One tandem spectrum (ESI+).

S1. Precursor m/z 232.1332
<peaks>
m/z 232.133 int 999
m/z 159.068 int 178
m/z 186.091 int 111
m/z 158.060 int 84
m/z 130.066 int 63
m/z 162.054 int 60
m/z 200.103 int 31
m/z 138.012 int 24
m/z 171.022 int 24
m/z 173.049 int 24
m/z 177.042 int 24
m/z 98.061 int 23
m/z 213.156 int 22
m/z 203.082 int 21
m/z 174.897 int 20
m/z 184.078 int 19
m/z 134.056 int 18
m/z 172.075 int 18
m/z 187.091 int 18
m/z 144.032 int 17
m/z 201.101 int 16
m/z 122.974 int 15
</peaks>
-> C14H18NO2+; most likely C14H17NO2 as [M+H]+. No structure assigned. Likely class: Quinolines and derivatives. tR 3.1 min.
Fragment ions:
98.061 = C5H8NO+
158.060 = C10H8NO+ loss of C4H10O
159.068 = C10H9NO+•
162.054 = C9H8NO2+ loss of C5H10
172.075 = C11H10NO+ loss of C3H8O
186.091 = C12H12NO+ loss of C2H6O
232.133 = precursor

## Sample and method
Species named by the depositors: Homo sapiens
Acquired on: maXis
Extract: SPE, 100% methanol elution
Medium: reinforced clostridial medium
Setting: aerobic
Method: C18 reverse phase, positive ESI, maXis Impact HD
Strain: Pseudomonas sp. 2 1 26
Material: culture supernatant
Data set: HMP cultures full set
